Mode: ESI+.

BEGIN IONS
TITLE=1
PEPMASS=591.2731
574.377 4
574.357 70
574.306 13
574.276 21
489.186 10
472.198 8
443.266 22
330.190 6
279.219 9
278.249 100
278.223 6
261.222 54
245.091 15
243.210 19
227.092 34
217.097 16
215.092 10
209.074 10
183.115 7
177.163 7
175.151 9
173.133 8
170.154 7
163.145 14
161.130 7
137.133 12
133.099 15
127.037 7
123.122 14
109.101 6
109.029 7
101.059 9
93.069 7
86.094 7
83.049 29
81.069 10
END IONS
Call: Ion formula probably C29H44NaO11+. The call may need more than this one scan. tR 386 s.

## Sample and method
MS platform: TripleTOF 5600
Run details: method: positive mode, TripleTOF 5600; run type: pooled QC
Title: Nitrogen deposition soil samples
Repository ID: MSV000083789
